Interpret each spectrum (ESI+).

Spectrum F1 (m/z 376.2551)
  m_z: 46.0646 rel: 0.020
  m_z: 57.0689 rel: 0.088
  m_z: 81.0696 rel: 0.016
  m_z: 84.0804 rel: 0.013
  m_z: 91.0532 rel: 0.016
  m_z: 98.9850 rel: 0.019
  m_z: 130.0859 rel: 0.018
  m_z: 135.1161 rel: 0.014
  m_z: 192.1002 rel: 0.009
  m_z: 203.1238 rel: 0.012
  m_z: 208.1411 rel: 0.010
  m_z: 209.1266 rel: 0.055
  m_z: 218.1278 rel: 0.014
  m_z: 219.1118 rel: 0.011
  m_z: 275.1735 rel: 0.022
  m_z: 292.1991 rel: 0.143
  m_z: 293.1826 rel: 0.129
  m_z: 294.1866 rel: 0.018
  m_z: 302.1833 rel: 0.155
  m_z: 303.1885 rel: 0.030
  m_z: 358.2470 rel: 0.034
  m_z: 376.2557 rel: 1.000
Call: Likely CC(C)(C)C(=O)Nc1cc(NC(=O)C(C)(C)C)cc(NC(=O)C(C)(C)C)c1 (C21H33N3O3, [M+H]+). Confidence 0.73. Observed at 8.3 min.
Candidates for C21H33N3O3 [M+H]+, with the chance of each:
  CC(C)(C)C(=O)Nc1cc(NC(=O)C(C)(C)C)cc(NC(=O)C(C)(C)C)c1 0.73
  something else 0.27
Peaks:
  376.2557 = C21H34N3O3+ (precursor)
  358.2470 = C21H32N3O2+ loss of H2O
  302.1833 = C17H24N3O2+ loss of C4H10O
  293.1826 = C16H25N2O3+ loss of C5H9N
  292.1991 = C16H26N3O2+ (piece *Nc1cc(NC(=O)C(C)(C)C)cc(NC(=O)C(C)(C)C)c1)
  275.1735 = C16H23N2O2+ (piece *c1cc(NC(=O)C(C)(C)C)cc(NC(=O)C(C)(C)C)c1)
  219.1118 = C12H15N2O2+ loss of C9H19NO
  218.1278 = C12H16N3O+ loss of C9H18O2
  209.1266 = C11H17N2O2+ loss of C10H17NO
  192.1002 = C11H14NO2+ loss of C10H20N2O
  135.1161 = C10H15+
  130.0859 = C6H12NO2+
  91.0532 = C7H7+
  84.0804 = C5H10N+
  81.0696 = C6H9+
  57.0689 = C4H9+ (piece *C(C)(C)C)
  46.0646 = C2H8N+

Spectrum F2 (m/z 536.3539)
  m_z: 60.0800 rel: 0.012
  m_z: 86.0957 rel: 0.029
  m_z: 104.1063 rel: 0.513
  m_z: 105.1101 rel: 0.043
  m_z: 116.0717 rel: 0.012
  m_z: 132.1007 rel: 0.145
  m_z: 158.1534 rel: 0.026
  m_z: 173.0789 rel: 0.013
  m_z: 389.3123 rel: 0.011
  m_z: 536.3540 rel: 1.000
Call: Tentative formulas, best first: C30H50NO7+ (75% of fragment height). If right, neutral C30H49NO7, [M+H]+. If C30H50NO7+: fragments: 158.1534 C9H20NO+, 132.1007 C6H14NO2+, 104.1063 C5H14NO+, 86.0957 C5H12N+. Observed at 8.3 min.

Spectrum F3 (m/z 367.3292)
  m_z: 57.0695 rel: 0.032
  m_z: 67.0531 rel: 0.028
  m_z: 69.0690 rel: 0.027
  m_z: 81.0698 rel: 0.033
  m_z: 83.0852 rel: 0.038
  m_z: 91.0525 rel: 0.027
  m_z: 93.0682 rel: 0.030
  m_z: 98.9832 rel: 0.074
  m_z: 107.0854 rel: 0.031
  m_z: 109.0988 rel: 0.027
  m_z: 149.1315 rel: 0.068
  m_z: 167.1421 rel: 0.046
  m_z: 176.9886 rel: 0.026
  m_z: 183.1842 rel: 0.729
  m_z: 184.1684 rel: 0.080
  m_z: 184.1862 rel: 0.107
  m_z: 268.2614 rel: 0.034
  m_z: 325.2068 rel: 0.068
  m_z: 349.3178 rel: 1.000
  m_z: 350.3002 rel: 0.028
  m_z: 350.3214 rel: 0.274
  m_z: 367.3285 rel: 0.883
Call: Tentatively 1,13-diazacyclotetracosane-2,14-dione, O=C1CCCCCCCCCCNC(=O)CCCCCCCCCCN1 (C22H42N2O2, [M+H]+). Confidence 0.53. Observed at 8.4 min.
Candidates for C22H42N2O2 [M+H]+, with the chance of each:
  1,13-diazacyclotetracosane-2,14-dione, O=C1CCCCCCCCCCNC(=O)CCCCCCCCCCN1 0.53
  something else 0.47
Peaks:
  367.3285 = C22H43N2O2+ (precursor)
  349.3178 = C22H41N2O+ loss of H2O
  184.1684 = C11H22NO+ loss of C11H21NO
  183.1842 = C11H23N2+ loss of C11H20O2
  167.1421 = C11H19O+
  149.1315 = C11H17+

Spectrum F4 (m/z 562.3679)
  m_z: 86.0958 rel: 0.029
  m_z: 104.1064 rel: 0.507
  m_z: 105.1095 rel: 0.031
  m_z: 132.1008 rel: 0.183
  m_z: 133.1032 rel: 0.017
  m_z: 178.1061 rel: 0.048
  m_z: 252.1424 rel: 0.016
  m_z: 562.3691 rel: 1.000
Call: Likely LDGCC 22:6, CCC=CCC=CCC=CCC=CCC=CCC=CCCC(=O)OCC(O)COC(OCC[N+](C)(C)C)C(=O)[O-] or a close isomer (C32H51NO7, [M+H]+). Confidence 0.80. Observed at 8.4 min.
Candidates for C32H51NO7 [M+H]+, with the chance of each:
  LDGCC 22:6, CCC=CCC=CCC=CCC=CCC=CCC=CCCC(=O)OCC(O)COC(OCC[N+](C)(C)C)C(=O)[O-] 0.80
  something else 0.20
Peaks:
  562.3691 = C32H52NO7+ (precursor)
  178.1061 = C7H16NO4+
  132.1008 = C6H14NO2+
  104.1064 = C5H14NO+
  86.0958 = C5H12N+

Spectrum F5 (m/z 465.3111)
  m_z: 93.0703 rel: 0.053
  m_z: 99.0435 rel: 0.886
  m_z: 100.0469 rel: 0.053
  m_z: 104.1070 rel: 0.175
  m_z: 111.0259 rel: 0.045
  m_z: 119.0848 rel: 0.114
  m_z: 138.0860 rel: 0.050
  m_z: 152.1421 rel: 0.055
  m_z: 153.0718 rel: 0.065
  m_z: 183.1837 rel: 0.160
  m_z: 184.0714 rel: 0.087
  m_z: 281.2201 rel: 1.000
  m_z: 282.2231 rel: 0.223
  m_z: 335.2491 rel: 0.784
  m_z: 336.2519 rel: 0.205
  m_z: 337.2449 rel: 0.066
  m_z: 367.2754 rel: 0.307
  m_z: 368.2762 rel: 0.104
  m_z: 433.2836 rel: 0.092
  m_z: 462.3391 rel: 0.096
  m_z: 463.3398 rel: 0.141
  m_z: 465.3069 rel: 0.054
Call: By mass alone: 152.1421 C10H18N+, 119.0848 C9H11+, 104.1070 C5H14NO+, 99.0435 C5H7O2+. Often a marker: 104.1070 (choline); isomers are possible. Observed at 8.4 min.

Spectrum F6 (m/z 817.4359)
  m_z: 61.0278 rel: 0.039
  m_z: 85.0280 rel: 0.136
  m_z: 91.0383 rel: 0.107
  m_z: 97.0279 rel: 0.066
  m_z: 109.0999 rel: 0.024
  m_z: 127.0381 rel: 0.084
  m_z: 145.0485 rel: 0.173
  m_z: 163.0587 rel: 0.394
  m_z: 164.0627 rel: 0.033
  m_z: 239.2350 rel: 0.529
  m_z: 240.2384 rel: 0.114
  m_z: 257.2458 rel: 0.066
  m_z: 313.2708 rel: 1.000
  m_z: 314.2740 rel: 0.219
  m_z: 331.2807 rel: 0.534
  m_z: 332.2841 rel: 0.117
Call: By mass alone: 97.0279 C5H5O2+, 91.0383 C3H7O3+, 85.0280 C4H5O2+. Observed at 8.5 min.

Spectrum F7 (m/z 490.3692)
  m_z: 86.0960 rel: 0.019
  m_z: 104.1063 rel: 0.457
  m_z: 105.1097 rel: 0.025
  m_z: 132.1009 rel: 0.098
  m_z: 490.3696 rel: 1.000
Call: Likely LDGCC 16:0, CCCCCCCCCCCCCCCC(=O)OCC(O)COC(OCC[N+](C)(C)C)C(=O)[O-] or a close isomer (C26H51NO7, [M+H]+). Confidence 0.84. Observed at 8.6 min.
Candidates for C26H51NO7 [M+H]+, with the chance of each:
  LDGCC 16:0, CCCCCCCCCCCCCCCC(=O)OCC(O)COC(OCC[N+](C)(C)C)C(=O)[O-] 0.84
  something else 0.16
Peaks:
  490.3696 = C26H52NO7+ (precursor)
  132.1009 = C6H14NO2+
  104.1063 = C5H14NO+
  86.0960 = C5H12N+

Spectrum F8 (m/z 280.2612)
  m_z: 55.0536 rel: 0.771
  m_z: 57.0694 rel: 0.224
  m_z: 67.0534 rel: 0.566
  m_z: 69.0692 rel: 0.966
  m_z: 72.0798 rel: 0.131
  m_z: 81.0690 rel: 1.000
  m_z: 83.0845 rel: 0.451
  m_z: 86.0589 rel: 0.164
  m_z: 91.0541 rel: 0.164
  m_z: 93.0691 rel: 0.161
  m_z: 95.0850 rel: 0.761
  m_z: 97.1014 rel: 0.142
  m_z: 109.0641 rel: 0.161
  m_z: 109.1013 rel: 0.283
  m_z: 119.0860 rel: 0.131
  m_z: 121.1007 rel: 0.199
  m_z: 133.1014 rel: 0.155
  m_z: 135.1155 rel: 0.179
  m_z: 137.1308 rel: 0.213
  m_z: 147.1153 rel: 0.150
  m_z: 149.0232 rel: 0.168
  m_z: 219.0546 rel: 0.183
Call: Tentatively the lipid FA 18:2 amide (C18H33NO, [M+H]+). Confidence 0.64. Observed at 8.8 min.
Peaks:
  147.1153 = C11H15+ loss of C7H19NO
  137.1308 = C10H17+ loss of C8H17NO
  135.1155 = C10H15+ loss of C8H19NO
  121.1007 = C9H13+ loss of C9H21NO
  109.1013 = C8H13+ loss of C10H21NO
  109.0641 = C7H9O+ loss of C11H25N
  97.1014 = C7H13+ loss of C11H21NO
  95.0850 = C7H11+ loss of C11H23NO
  93.0691 = C7H9+ loss of C11H25NO
  91.0541 = C7H7+ loss of C11H27NO
  86.0589 = C4H8NO+ loss of C14H26
  83.0845 = C6H11+ loss of C12H23NO
  81.0690 = C6H9+ loss of C12H25NO
  72.0798 = C4H10N+
  69.0692 = C5H9+
  67.0534 = C5H7+
  57.0694 = C4H9+
  55.0536 = C4H7+

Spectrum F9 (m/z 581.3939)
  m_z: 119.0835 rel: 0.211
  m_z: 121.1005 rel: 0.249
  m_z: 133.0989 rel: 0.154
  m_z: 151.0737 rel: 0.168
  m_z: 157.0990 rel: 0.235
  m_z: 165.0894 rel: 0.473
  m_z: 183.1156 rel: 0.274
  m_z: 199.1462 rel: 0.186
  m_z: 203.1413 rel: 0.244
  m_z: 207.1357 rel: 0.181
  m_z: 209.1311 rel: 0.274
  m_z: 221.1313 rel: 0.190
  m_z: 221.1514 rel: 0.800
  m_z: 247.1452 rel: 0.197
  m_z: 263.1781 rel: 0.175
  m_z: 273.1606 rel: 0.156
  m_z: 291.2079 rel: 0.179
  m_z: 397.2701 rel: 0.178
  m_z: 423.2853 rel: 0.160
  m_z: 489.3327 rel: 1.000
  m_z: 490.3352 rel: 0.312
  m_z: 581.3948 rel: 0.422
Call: Ion C40H53O3+, likely [M+H]+ of C40H52O3; structure open. Likely class: Prenol lipids. Confidence 0.80. Observed at 8.8 min.
Peaks:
  581.3948 = C40H53O3+ (precursor)
  489.3327 = C33H45O3+ loss of C7H8
  423.2853 = C28H39O3+ loss of C12H14
  397.2701 = C26H37O3+ loss of C14H16
  291.2079 = C22H27+
  273.1606 = C21H21+
  263.1781 = C20H23+
  221.1514 = C14H21O2+
  221.1313 = C17H17+
  209.1311 = C16H17+
  207.1357 = C13H19O2+
  203.1413 = C14H19O+
  199.1462 = C15H19+
  183.1156 = C14H15+
  165.0894 = C10H13O2+
  151.0737 = C9H11O2+
  121.1005 = C9H13+

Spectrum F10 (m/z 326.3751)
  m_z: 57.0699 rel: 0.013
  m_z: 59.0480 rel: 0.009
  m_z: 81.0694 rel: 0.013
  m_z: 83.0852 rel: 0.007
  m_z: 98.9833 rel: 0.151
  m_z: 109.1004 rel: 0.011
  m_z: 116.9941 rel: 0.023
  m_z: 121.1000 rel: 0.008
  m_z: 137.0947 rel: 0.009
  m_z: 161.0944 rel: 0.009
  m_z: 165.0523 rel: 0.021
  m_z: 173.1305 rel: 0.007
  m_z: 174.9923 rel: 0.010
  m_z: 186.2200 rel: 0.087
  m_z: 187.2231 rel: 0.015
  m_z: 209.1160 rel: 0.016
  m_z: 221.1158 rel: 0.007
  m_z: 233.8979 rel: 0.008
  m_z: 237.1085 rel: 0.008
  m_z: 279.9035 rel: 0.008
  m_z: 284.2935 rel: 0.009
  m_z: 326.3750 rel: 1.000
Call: Ion formula probably C22H48N+. Observed at 8.9 min.

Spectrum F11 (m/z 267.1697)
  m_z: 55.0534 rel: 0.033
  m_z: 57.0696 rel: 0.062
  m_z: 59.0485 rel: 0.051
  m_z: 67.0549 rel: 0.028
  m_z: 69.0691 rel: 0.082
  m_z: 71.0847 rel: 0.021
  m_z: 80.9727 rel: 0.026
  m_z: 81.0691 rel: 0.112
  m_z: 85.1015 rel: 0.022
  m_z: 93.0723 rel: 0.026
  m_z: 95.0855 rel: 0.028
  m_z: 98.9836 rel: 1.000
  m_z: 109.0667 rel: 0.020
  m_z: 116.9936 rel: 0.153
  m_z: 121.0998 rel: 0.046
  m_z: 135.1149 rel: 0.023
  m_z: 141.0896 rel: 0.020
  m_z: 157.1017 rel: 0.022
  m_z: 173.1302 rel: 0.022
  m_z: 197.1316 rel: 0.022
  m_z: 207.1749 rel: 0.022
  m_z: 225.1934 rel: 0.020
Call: Ion C12H28O4P+, likely [M+H]+ of C12H27O4P; structure open. Likely class: Organic phosphoric acids and derivatives. Confidence 0.84. Observed at 9.0 min.
Candidates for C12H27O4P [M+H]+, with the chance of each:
  Tributyl phosphate, CCCCOP(=O)(OCCCC)OCCCC 0.38
  Triisobutyl phosphate, CC(C)COP(=O)(OCC(C)C)OCC(C)C 0.06
  something else 0.56
Peaks:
  121.0998 = C9H13+ loss of C3H15O4P
  98.9836 = H4O4P+ loss of C12H24
  81.0691 = C6H9+ loss of C6H19O4P
  69.0691 = C5H9+ loss of C7H19O4P
  59.0485 = C3H7O+
  57.0696 = C4H9+

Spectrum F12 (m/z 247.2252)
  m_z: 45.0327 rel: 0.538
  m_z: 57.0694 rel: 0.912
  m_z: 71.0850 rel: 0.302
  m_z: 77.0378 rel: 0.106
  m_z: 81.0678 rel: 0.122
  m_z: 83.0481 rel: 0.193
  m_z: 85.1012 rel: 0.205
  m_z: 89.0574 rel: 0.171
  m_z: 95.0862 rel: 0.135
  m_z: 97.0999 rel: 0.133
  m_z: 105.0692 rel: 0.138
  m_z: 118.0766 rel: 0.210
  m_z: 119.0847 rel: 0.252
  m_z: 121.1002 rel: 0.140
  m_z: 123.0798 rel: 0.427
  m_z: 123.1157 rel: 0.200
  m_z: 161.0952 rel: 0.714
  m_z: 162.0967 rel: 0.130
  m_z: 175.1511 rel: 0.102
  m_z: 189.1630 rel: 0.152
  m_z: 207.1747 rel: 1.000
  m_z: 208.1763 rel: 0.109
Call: By mass alone: 85.1012 C6H13+, 71.0850 C5H11+, 57.0694 C4H9+, 45.0327 C2H5O+. Observed at 9.0 min.

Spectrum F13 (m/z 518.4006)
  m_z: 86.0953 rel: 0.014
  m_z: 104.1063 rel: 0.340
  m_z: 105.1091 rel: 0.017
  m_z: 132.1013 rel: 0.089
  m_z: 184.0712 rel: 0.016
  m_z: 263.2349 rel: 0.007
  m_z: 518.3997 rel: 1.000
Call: [M+H]+ of C28H55NO7; a weak lead is LDGCC 18:0, CCCCCCCCCCCCCCCCCC(=O)OCC(O)COC(OCC[N+](C)(C)C)C(=O)[O-] or something close to it. Confidence 0.60. Observed at 9.1 min.
Candidates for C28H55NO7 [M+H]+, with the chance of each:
  LDGCC 18:0, CCCCCCCCCCCCCCCCCC(=O)OCC(O)COC(OCC[N+](C)(C)C)C(=O)[O-] 0.60
  something else 0.40
Peaks:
  518.3997 = C28H56NO7+ (precursor)
  132.1013 = C6H14NO2+
  104.1063 = C5H14NO+
  86.0953 = C5H12N+

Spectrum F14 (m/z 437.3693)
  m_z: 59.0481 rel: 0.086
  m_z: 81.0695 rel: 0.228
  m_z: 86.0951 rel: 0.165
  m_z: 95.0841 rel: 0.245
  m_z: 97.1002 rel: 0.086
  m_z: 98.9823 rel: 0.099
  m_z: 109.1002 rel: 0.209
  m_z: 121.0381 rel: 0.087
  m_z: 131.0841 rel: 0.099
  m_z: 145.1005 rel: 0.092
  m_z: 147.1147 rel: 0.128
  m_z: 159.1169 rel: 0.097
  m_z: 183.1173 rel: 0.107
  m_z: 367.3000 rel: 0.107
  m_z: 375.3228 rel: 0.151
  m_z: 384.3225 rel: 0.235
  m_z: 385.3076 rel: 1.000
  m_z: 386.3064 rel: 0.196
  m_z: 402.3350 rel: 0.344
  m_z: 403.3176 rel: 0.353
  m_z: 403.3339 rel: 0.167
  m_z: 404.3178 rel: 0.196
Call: Neutral losses: H2O + NH3 to 402.3350. By mass alone: 145.1005 C11H13+, 131.0841 C10H11+, 109.1002 C8H13+, 97.1002 C7H13+, 95.0841 C7H11+, 86.0951 C5H12N+, 81.0695 C6H9+, 59.0481 C3H7O+. Often a marker: 86.0951 (leucine or isoleucine immonium); isomers are possible. Tentative formulas, best first: C26H49N2O3+ (48% of fragment height). Observed at 9.1 min.

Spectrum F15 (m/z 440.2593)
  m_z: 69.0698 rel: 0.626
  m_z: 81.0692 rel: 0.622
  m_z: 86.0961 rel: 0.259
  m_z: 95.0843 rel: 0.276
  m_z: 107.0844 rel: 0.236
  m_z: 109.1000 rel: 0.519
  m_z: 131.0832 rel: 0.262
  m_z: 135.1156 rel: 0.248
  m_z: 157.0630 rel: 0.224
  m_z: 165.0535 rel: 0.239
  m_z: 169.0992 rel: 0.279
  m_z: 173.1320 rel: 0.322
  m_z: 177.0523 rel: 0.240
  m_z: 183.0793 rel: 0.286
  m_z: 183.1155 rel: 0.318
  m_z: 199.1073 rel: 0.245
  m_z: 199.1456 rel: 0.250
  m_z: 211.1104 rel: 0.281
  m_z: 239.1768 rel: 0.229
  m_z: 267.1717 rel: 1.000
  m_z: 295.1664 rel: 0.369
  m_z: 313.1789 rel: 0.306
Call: Ion formula probably C23H38NO7+. A better scan would help confirm this. Confidence 0.70. Observed at 9.2 min.
Peaks:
  313.1789 = C20H25O3+ loss of C3H13NO4
  295.1664 = C20H23O2+ loss of C3H15NO5
  239.1768 = C18H23+
  211.1104 = C15H15O+
  183.1155 = C14H15+
  183.0793 = C13H11O+
  173.1320 = C13H17+
  169.0992 = C13H13+
  165.0535 = C9H9O3+
  157.0630 = C11H9O+
  135.1156 = C10H15+
  109.1000 = C8H13+
  107.0844 = C8H11+
  95.0843 = C7H11+
  81.0692 = C6H9+
  69.0698 = C5H9+

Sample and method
Organisms in the study include: Taonia atomaria, Dictyota dichotoma, Dictyota spiralis, Padina pavonica
Acquired on: HR-LCMS q-Tof
This injection: material: brown alga thallus
Study: 4 seaweed surface and total metabolome Villefranche CMAPO project
